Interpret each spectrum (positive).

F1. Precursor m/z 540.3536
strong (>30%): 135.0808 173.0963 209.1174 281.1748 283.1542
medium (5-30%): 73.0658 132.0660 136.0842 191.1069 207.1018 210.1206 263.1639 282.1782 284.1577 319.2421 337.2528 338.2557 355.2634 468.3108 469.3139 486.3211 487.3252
Ion C29H50NO8+, likely [M+H]+ of C29H49NO8; structure open. A better scan would help confirm this. (p = 0.78). Elutes at 7.0 min.
Peak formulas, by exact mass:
- 73.0658 = C4H9O+
- 132.0660 = C5H10NO3+
- 135.0808 = C9H11O+
- 173.0963 = C12H13O+
- 191.1069 = C12H15O2+
- 207.1018 = C12H15O3+
- 209.1174 = C12H17O3+
- 263.1639 = C16H23O3+
- 281.1748 = C16H25O4+
- 283.1542 = C15H23O5+
- 468.3108 = C29H42NO4+ (H8O4 lost)
- 486.3211 = C29H44NO5+ (3 H2O lost)
Possible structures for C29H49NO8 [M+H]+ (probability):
- CC(CCC(=O)NCC(=O)OCC(O)CO)C1CCC2C3C(O)CC4CC(O)CCC4(C)C3CC(O)C12C (in silico), p=0.15
- none of these, p=0.85

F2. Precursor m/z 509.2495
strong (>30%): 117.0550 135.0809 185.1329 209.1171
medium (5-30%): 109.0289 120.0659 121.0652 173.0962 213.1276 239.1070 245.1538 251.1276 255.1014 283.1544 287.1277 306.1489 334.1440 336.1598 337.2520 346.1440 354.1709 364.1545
Fragments with one fitting formula: 135.0809 C9H11O+, 121.0652 C8H9O+, 120.0659 C4H10NO3+, 117.0550 C5H9O3+, 109.0289 C6H5O2+. No confident formula. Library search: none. Elutes at 7.0 min.

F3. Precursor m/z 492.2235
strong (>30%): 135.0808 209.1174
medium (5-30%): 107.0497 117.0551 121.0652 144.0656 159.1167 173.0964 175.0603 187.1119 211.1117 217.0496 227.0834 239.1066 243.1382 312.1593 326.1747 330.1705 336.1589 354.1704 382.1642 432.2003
Losses from the precursor: C6H10O5 to 330.1705. Ranked ion formulas (unconfirmed): C25H34NO9+ (97% of fragment height). If right, neutral C25H30O9, [M+NH4]+. Under C25H34NO9+: assigned ions: 354.1704 C21H24NO4+, 330.1705 C19H24NO4+, 326.1747 C20H24NO3+, 312.1593 C19H22NO3+, 243.1382 C16H19O2+, 239.1066 C16H15O2+, 217.0496 C12H9O4+, 211.1117 C15H15O+, 209.1174 C12H17O3+, 187.1119 C13H15O+, 175.0603 C7H11O5+, 173.0964 C12H13O+, 159.1167 C12H15+, 135.0808 C9H11O+, 121.0652 C8H9O+, 117.0551 C5H9O3+, 107.0497 C7H7O+. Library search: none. Elutes at 7.0 min.

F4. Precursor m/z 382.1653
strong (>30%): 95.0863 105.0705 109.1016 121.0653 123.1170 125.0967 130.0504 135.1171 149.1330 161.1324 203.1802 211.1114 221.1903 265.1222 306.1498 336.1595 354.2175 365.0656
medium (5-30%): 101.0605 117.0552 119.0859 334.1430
Best ion formula, uncertain: C22H24NO5+. A better scan would help confirm this. (p = 0.80). Elutes at 7.0 min.
Peak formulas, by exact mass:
- 95.0863 = C7H11+
- 101.0605 = C5H9O2+
- 105.0705 = C8H9+
- 109.1016 = C8H13+
- 117.0552 = C5H9O3+
- 119.0859 = C9H11+
- 121.0653 = C8H9O+
- 123.1170 = C9H15+
- 125.0967 = C8H13O+
- 130.0504 = C5H8NO3+
- 135.1171 = C10H15+
- 149.1330 = C11H17+
- 161.1324 = C12H17+
- 211.1114 = C15H15O+
- 265.1222 = C18H17O2+
- 306.1498 = C20H20NO2+ (C2H4O3 lost)
- 336.1595 = C21H22NO3+ (CH2O2 lost)

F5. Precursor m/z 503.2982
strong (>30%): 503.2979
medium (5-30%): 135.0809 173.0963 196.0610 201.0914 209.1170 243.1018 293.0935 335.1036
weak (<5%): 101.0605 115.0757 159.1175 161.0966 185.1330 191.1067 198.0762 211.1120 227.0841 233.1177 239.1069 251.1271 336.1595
Ion C27H44NaO7+, likely [M+Na]+ of C27H44O7; structure open. Another ion of the same compound would help confirm this. (p = 0.85). Elutes at 7.0 min.
Peak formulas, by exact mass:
- 101.0605 = C5H9O2+
- 115.0757 = C6H11O2+
- 135.0809 = C9H11O+
- 159.1175 = C12H15+
- 161.0966 = C11H13O+
- 173.0963 = C12H13O+
- 185.1330 = C14H17+
- 191.1067 = C12H15O2+
- 201.0914 = C13H13O2+
- 209.1170 = C12H17O3+
- 211.1120 = C15H15O+
- 233.1177 = C14H17O3+
- 239.1069 = C16H15O2+
- 243.1018 = C15H15O3+
- 251.1271 = C12H20NaO4+
- 503.2979 = C27H44NaO7+ precursor

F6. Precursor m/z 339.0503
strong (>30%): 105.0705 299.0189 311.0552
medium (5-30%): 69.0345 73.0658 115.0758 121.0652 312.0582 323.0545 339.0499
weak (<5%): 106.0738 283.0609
Ranked ion formulas (unconfirmed): C18H11O7+ (74% of fragment height). If right, neutral C18H10O7, [M+H]+. Under C18H11O7+: fragment formulas: 311.0552 C17H11O6+, 283.0609 C16H11O5+. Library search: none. Elutes at 7.0 min.

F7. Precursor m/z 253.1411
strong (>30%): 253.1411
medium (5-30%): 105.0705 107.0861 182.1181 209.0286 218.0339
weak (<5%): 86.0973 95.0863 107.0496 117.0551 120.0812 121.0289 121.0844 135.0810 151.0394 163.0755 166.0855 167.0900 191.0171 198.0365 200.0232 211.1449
Best ion formula, uncertain: C12H22NaO4+. Another ion of the same compound would help confirm this. Elutes at 7.1 min.

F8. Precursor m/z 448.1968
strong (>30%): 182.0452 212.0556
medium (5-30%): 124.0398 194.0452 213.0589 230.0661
Ranked ion formulas (unconfirmed): C23H30NO8+ (96% of fragment height). Under C23H30NO8+: main product ions: 230.0661 C9H12NO6+, 212.0556 C9H10NO5+, 194.0452 C9H8NO4+, 182.0452 C8H8NO4+. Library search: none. Elutes at 7.0 min.

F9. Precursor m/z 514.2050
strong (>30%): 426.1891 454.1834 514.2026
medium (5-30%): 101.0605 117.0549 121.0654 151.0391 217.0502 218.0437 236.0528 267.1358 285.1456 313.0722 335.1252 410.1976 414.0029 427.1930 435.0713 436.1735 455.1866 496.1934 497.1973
Fragments with one fitting formula: 121.0654 C8H9O+, 117.0549 C5H9O3+, 101.0605 C5H9O2+. No confident formula. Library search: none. Elutes at 7.0 min.

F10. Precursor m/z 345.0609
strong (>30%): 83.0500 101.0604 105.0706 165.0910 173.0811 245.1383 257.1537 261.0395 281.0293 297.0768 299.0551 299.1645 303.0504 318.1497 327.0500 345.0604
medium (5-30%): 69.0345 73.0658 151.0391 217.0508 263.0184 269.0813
Losses from the precursor: C2H2O to 303.0504. Fragments with one fitting formula: 105.0706 C8H9+, 101.0604 C5H9O2+, 83.0500 C5H7O+, 69.0345 C4H5O+. No confident formula. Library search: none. Elutes at 7.0 min.

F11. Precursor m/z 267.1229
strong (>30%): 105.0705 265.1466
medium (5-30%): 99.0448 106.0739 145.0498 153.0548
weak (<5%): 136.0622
Ion C14H19O5+, likely [M+H]+ of C14H18O5; structure open. (p = 0.78). Elutes at 7.1 min.
Peak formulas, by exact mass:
- 99.0448 = C5H7O2+
- 105.0705 = C8H9+
- 145.0498 = C6H9O4+
- 153.0548 = C8H9O3+

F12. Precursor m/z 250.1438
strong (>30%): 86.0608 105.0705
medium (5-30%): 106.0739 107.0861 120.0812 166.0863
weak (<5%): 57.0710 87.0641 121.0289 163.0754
Best ion formula, uncertain: C14H20NO3+. (p = 0.87). Elutes at 7.0 min.
Peak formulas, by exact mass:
- 57.0710 = C4H9+
- 86.0608 = C4H8NO+
- 105.0705 = C8H9+
- 107.0861 = C8H11+
- 120.0812 = C8H10N+
- 121.0289 = C7H5O2+
- 163.0754 = C10H11O2+ (C4H9NO lost)
- 166.0863 = C9H12NO2+ (C5H8O lost)

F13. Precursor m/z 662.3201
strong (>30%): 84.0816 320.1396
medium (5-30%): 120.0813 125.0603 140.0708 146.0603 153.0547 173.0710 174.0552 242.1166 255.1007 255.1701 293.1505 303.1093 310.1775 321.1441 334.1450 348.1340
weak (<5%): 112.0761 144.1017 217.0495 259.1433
Best ion formula, uncertain: C35H44N5O8+. (p = 0.79). Elutes at 7.0 min.
Peak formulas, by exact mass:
- 84.0816 = C5H10N+
- 112.0761 = C6H10NO+
- 120.0813 = C8H10N+
- 125.0603 = C7H9O2+
- 140.0708 = C7H10NO2+
- 144.1017 = C7H14NO2+
- 146.0603 = C9H8NO+
- 153.0547 = C8H9O3+
- 173.0710 = C10H9N2O+
- 174.0552 = C10H8NO2+
- 217.0495 = C12H9O4+
- 293.1505 = C15H21N2O4+
- 310.1775 = C15H24N3O4+
- 320.1396 = C19H18N3O2+
- 334.1450 = C21H20NO3+
- 348.1340 = C20H18N3O3+

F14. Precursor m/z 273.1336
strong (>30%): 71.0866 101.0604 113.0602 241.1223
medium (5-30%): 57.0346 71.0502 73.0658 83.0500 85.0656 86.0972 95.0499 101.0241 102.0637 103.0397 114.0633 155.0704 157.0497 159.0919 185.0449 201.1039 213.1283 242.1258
Best ion formula, uncertain: C13H21O6+. Another ion of the same compound would help confirm this. (p = 0.73). Elutes at 7.0 min.
Peak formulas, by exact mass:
- 57.0346 = C3H5O+
- 71.0502 = C4H7O+
- 71.0866 = C5H11+
- 73.0658 = C4H9O+
- 83.0500 = C5H7O+
- 85.0656 = C5H9O+
- 95.0499 = C6H7O+
- 101.0241 = C4H5O3+
- 101.0604 = C5H9O2+
- 103.0397 = C4H7O3+
- 113.0602 = C6H9O2+
- 155.0704 = C8H11O3+
- 157.0497 = C7H9O4+
- 185.0449 = C8H9O5+ (C5H12O lost)

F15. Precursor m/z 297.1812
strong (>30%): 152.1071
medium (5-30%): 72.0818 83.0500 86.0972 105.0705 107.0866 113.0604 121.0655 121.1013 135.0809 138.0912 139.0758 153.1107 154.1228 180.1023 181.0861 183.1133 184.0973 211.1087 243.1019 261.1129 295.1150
Best ion formula, uncertain: C15H25N2O4+. The call may need more than this one scan. (p = 0.70). Elutes at 7.0 min.
Peak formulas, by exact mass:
- 72.0818 = C4H10N+
- 83.0500 = C5H7O+
- 86.0972 = C5H12N+
- 105.0705 = C8H9+
- 107.0866 = C8H11+
- 113.0604 = C6H9O2+
- 121.0655 = C8H9O+
- 121.1013 = C9H13+
- 135.0809 = C9H11O+
- 138.0912 = C8H12NO+
- 139.0758 = C8H11O2+
- 152.1071 = C9H14NO+
- 154.1228 = C9H16NO+
- 180.1023 = C10H14NO2+
- 181.0861 = C10H13O3+
- 183.1133 = C9H15N2O2+
- 184.0973 = C9H14NO3+
- 211.1087 = C10H15N2O3+ (C5H10O lost)

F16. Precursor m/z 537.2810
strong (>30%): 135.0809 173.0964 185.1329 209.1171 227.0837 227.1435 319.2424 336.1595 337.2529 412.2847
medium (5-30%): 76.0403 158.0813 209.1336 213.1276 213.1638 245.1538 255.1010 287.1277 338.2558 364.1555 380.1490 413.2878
Fragments with one fitting formula: 135.0809 C9H11O+, 76.0403 C2H6NO2+. No confident formula. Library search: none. Elutes at 7.0 min.

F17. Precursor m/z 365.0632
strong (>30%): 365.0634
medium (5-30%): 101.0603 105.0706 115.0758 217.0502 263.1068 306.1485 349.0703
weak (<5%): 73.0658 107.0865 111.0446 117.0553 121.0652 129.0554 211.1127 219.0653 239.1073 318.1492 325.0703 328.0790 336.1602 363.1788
Best ion formula, uncertain: C18H14NaO7+. Another ion of the same compound would help confirm this. Elutes at 7.0 min.

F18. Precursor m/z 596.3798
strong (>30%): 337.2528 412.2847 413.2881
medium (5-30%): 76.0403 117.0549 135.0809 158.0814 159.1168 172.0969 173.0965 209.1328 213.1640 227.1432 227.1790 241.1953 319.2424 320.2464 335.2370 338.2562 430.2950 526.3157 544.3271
Fragments with one fitting formula: 159.1168 C12H15+, 135.0809 C9H11O+, 117.0549 C5H9O3+, 76.0403 C2H6NO2+. No confident formula. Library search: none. Elutes at 6.9 min.

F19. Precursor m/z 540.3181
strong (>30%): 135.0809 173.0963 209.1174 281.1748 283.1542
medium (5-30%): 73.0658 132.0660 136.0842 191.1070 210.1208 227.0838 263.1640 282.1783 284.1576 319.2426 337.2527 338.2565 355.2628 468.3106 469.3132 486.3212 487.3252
Fragments with one fitting formula: 135.0809 C9H11O+, 132.0660 C5H10NO3+, 73.0658 C4H9O+. No confident formula. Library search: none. Elutes at 7.0 min.

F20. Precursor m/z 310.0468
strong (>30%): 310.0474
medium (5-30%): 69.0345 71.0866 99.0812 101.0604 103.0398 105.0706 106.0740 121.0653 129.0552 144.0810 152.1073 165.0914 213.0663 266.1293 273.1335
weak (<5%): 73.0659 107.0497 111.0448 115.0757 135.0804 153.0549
Fragments with one fitting formula: 144.0810 C10H10N+, 129.0552 C6H9O3+, 121.0653 C8H9O+, 111.0448 C6H7O2+, 107.0497 C7H7O+, 105.0706 C8H9+, 103.0398 C4H7O3+, 101.0604 C5H9O2+, 99.0812 C6H11O+, 69.0345 C4H5O+. No confident formula. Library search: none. Elutes at 7.0 min.

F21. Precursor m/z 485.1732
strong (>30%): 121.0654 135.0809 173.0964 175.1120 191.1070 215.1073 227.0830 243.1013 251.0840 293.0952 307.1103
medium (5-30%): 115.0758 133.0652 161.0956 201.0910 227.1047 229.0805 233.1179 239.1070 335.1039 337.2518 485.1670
Fragments with one fitting formula: 135.0809 C9H11O+, 121.0654 C8H9O+, 115.0758 C6H11O2+. No confident formula. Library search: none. Elutes at 7.0 min.

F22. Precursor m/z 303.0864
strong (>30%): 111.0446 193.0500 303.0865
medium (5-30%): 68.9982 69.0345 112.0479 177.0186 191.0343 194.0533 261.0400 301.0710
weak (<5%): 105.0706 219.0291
Ion C16H15O6+, likely [M+H]+ of C16H14O6; structure open. (p = 0.90). Elutes at 7.1 min.
Peak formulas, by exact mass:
- 68.9982 = C3HO2+
- 69.0345 = C4H5O+
- 105.0706 = C8H9+
- 111.0446 = C6H7O2+
- 177.0186 = C9H5O4+
- 191.0343 = C10H7O4+
- 193.0500 = C10H9O4+
- 219.0291 = C11H7O5+ (C5H8O lost)
- 261.0400 = C13H9O6+ (C3H6 lost)
- 303.0865 = C16H15O6+ precursor

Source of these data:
Organism or sample type: Fusarium fujikuroi
Acquired on: Q Exactive
Medium: low-nitrogen ICI medium (6 mM NH4NO3)
Material: culture extract
Treatment: unconditioned medium control
Study: Fusarium
